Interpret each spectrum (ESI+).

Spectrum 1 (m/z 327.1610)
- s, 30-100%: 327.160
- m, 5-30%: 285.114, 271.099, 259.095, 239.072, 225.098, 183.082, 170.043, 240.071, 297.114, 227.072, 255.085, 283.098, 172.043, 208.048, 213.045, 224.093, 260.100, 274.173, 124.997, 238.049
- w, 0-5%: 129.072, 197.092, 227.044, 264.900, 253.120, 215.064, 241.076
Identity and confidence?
Ion formula C20H23O4+; adduct and structure open. A better scan would help confirm this. tR 268 s.

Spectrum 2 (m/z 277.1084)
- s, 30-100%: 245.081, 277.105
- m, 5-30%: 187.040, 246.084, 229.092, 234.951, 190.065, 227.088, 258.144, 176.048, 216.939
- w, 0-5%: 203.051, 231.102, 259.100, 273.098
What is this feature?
Likely formula C15H16O5 ([M+H]+, ion C15H17O5+). A better scan would help confirm this. tR 269 s.
Peaks:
- m/z 277.105 C15H17O5+ (precursor)
- m/z 245.081 C14H13O4+ (CH4O lost)
- m/z 231.102 C14H15O3+ (CH2O2 lost)
- m/z 187.040 C11H7O3+ (C4H10O2 lost)

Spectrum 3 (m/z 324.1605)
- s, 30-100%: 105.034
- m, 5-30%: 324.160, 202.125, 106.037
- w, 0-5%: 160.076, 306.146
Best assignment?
Ion formula probably C20H22NO3+. A better scan would help confirm this. tR 270 s.
Peaks:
- m/z 324.160 C20H22NO3+ (precursor)
- m/z 306.146 C20H20NO2+ (H2O lost)
- m/z 160.076 C10H10NO+
- m/z 105.034 C7H5O+

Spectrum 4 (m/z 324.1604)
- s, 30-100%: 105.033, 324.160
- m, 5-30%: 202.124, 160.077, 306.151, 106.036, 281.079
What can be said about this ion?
Ion formula probably C20H22NO3+. tR 271 s.
Peaks:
- m/z 324.160 C20H22NO3+ (precursor)
- m/z 306.151 C20H20NO2+ (H2O lost)
- m/z 202.124 C13H16NO+
- m/z 105.033 C7H5O+

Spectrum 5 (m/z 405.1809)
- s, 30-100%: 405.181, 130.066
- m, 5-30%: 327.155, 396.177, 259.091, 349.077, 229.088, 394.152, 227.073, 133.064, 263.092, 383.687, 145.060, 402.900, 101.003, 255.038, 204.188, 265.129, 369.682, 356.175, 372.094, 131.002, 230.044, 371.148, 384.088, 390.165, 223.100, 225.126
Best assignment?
Ion formula probably C24H25N2O4+. A better scan would help confirm this. tR 272 s.

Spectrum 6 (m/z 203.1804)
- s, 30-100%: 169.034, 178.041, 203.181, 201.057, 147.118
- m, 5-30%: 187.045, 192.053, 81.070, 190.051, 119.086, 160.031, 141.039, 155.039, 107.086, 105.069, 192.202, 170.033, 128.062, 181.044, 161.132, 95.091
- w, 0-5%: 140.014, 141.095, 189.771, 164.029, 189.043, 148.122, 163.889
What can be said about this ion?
Ion formula C15H23+; adduct and structure open. A better scan would help confirm this. Some main peaks are unassigned, so the spectrum may be mixed. tR 274 s.

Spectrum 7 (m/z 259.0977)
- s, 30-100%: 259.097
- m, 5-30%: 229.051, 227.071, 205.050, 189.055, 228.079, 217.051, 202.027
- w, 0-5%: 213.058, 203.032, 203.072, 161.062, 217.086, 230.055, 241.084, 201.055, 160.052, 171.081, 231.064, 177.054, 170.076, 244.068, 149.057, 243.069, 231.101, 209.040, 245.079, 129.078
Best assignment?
Likely formula C15H14O4 ([M+H]+, ion C15H15O4+). tR 275 s.
Peaks:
- m/z 259.097 C15H15O4+ (precursor)
- m/z 245.079 C14H13O4+ (CH2 lost)
- m/z 241.084 C15H13O3+ (H2O lost)
- m/z 231.101 C14H15O3+ (CO lost)
- m/z 231.064 C13H11O4+ (C2H4 lost)
- m/z 227.071 C14H11O3+ (CH4O lost)
- m/z 217.086 C13H13O3+ (C2H2O lost)
- m/z 217.051 C12H9O4+ (C3H6 lost)
- m/z 205.050 C11H9O4+ (C4H6 lost)
- m/z 203.032 C11H7O4+ (C4H8 lost)
- m/z 201.055 C12H9O3+ (C3H6O lost)
- m/z 189.055 C11H9O3+ (C4H6O lost)
- m/z 177.054 C10H9O3+ (C5H6O lost)
- m/z 171.081 C12H11O+ (C3H4O3 lost)
Chance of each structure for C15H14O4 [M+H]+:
- Xanthoxyletin, COc1c2c(cc3oc(=O)ccc13)OC(C)(C)C=C2, p=0.24
- 5-Methoxyseselin, COc1cc2c(c3oc(=O)ccc13)C=CC(C)(C)O2, p=0.07
- other, p=0.69

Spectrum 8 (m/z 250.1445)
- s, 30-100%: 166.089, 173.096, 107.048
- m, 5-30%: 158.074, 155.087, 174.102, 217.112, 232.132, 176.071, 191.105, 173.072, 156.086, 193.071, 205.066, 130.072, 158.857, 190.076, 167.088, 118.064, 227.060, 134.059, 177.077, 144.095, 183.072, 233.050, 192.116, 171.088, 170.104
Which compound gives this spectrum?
Ion formula probably C14H20NO3+. tR 280 s.
Peaks:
- m/z 232.132 C14H18NO2+ (H2O lost)
- m/z 191.105 C12H15O2+ (C2H5NO lost)
- m/z 176.071 C10H10NO2+ (C4H10O lost)
- m/z 173.096 C12H13O+ (C2H7NO2 lost)
- m/z 134.059 C8H8NO+
- m/z 118.064 C8H8N+
- m/z 107.048 C7H7O+

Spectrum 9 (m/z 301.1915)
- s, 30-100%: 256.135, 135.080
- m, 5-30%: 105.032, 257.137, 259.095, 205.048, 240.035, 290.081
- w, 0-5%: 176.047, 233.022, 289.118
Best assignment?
Ion formula probably C18H25N2O2+. tR 280 s.
Peaks:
- m/z 256.135 C16H18NO2+ (C2H7N lost)
- m/z 135.080 C9H11O+
- m/z 105.032 C7H5O+

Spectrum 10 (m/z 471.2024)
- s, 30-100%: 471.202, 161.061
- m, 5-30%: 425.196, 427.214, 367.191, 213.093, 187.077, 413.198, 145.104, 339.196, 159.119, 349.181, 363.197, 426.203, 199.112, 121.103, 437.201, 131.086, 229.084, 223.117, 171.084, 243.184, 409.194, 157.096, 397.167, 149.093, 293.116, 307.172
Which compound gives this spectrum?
Ion formula C26H31O8+; adduct and structure open. tR 280 s.
Peaks:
- m/z 471.202 C26H31O8+ (precursor)
- m/z 427.214 C25H31O6+ (CO2 lost)
- m/z 425.196 C25H29O6+ (CH2O2 lost)
- m/z 413.198 C24H29O6+ (C2H2O2 lost)
- m/z 397.167 C23H25O6+ (C3H6O2 lost)
- m/z 367.191 C23H27O4+
- m/z 363.197 C24H27O3+
- m/z 349.181 C23H25O3+
- m/z 339.196 C22H27O3+
- m/z 293.116 C19H17O3+
- m/z 229.084 C14H13O3+
- m/z 223.117 C9H19O6+
- m/z 213.093 C14H13O2+
- m/z 199.112 C14H15O+
- m/z 187.077 C12H11O2+
- m/z 131.086 C10H11+

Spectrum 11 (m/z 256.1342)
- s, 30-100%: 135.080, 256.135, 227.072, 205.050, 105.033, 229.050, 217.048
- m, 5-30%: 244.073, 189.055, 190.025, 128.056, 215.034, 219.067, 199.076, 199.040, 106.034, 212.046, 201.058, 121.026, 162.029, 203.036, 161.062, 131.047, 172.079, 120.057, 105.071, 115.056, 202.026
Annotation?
Ion formula probably C16H18NO2+. Some main peaks are unassigned, so the spectrum may be mixed. tR 281 s.

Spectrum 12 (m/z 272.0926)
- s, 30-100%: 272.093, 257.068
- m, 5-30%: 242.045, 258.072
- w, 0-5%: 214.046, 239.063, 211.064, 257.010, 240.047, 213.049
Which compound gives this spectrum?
Likely formula C15H13NO4 ([M+H]+, ion C15H14NO4+). A better scan would help confirm this. tR 281 s.
Peaks:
- m/z 272.093 C15H14NO4+ (precursor)
- m/z 242.045 C13H8NO4+ (C2H6 lost)
Chance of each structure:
- 1-hydroxy-5,7-dimethoxy-10H-acridin-9-one, COc1cc(OC)c2[nH]c3cccc(O)c3c(=O)c2c1 as [M+H]+, p=0.08
- Enkleine, COc1ccc2cc3c(=O)[nH]cc(OC)c3c(O)c2c1 as [M+H]+, p=0.03
- Acronycidine, COc1cc(OC)c2c(OC)c3ccoc3nc2c1OC as [M+H-H2O]+, p=0.03
- other, p=0.86

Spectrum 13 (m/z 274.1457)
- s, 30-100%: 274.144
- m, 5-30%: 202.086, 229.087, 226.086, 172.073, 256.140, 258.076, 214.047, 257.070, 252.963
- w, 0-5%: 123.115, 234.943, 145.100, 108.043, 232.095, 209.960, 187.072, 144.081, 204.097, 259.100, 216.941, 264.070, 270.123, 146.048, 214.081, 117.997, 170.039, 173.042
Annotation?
Ion formula probably C16H20NO3+. A better scan would help confirm this. tR 282 s.

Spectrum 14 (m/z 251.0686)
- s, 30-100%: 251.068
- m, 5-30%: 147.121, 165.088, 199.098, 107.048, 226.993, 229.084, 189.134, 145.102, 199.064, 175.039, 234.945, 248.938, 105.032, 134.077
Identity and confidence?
Ion formula C14H12NaO3+; adduct and structure open. Another ion of the same compound would help confirm this. tR 284 s.

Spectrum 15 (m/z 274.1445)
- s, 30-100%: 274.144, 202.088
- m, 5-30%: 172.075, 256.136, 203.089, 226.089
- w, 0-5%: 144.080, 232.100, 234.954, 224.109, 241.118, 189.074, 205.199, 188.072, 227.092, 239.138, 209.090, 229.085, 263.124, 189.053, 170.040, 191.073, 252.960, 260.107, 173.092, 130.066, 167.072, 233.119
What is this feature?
Ion formula probably C16H20NO3+. tR 284 s.
Peaks:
- m/z 274.144 C16H20NO3+ (precursor)
- m/z 229.085 C14H13O3+ (C2H7N lost)
- m/z 202.088 C12H12NO2+ (C4H8O lost)
- m/z 189.053 C11H9O3+ (C5H11N lost)
- m/z 188.072 C11H10NO2+ (C5H10O lost)
- m/z 172.075 C11H10NO+
- m/z 144.080 C10H10N+
- m/z 130.066 C9H8N+
Chance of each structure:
- Edulinine, COc1c(CC(O)C(C)(C)O)c(=O)n(C)c2ccccc12 as [M+H-H2O]+, p=0.29
- COc1c(CC2OC2(C)C)c(=O)n(C)c2ccccc12 as [M+H]+, p=0.18
- Orijanone, COc1c(CC(=O)C(C)C)c(=O)n(C)c2ccccc12 as [M+H]+, p=0.12
- C=C(C)C(O)Cc1c(OC)c2ccccc2n(C)c1=O as [M+H]+, p=0.10
- other, p=0.31

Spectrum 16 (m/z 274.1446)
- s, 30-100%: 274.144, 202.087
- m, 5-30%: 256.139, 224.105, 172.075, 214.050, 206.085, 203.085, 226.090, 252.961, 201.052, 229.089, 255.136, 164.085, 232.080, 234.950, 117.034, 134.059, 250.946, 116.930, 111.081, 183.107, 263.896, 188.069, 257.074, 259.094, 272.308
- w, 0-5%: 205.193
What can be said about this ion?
Ion formula probably C16H20NO3+. tR 285 s.

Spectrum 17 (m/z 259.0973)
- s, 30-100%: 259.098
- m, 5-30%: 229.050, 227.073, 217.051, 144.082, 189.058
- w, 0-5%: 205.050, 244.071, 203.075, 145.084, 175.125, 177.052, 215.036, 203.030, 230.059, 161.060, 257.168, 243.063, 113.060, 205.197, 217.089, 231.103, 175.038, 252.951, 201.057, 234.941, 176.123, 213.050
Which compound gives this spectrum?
Likely formula C15H14O4 ([M+H]+, ion C15H15O4+). tR 286 s.

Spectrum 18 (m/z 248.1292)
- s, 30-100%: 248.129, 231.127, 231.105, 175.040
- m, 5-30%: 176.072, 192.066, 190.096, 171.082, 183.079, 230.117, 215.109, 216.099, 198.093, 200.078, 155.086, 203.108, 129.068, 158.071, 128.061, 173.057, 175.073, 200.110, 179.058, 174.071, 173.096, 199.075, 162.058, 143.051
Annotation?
Ion formula C14H18NO3+; adduct and structure open. A better scan would help confirm this. tR 287 s.
Peaks:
- m/z 248.129 C14H18NO3+ (precursor)
- m/z 230.117 C14H16NO2+ (H2O lost)
- m/z 203.108 C13H15O2+ (CH3NO lost)
- m/z 199.075 C13H11O2+ (CH7NO lost)
- m/z 198.093 C13H12NO+ (CH6O2 lost)
- m/z 192.066 C10H10NO3+ (C4H8 lost)
- m/z 183.079 C13H11O+ (CH7NO2 lost)
- m/z 175.040 C10H7O3+ (C4H11N lost)
- m/z 173.096 C12H13O+ (C2H5NO2 lost)
- m/z 155.086 C12H11+ (C2H7NO3 lost)
- m/z 129.068 C10H9+

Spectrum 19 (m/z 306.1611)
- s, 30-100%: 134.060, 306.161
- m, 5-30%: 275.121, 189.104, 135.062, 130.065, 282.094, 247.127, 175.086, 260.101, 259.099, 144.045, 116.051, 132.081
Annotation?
Ion formula probably C19H20N3O+. A better scan would help confirm this. tR 287 s.
Peaks:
- m/z 306.161 C19H20N3O+ (precursor)
- m/z 175.086 C10H11N2O+
- m/z 144.045 C9H6NO+
- m/z 134.060 C8H8NO+
- m/z 132.081 C9H10N+
- m/z 130.065 C9H8N+
Chance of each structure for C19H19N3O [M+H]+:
- Goshuyuamide I, CNc1ccccc1C(=O)N1CCc2c([nH]c3ccccc23)C1, p=0.13
- other, p=0.87

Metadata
Organism: Citrus sinensis
Acquired on: maXis 4G
Preparation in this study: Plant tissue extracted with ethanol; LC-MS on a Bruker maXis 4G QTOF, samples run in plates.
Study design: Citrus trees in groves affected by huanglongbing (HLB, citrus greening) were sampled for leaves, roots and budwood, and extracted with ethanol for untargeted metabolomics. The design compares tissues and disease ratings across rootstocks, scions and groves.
Genotype: rootstock: Sour Orange
Health: Non-Survivor
Hlb disease rating: 3
Material: Roots
Strain: Parson Brown
Data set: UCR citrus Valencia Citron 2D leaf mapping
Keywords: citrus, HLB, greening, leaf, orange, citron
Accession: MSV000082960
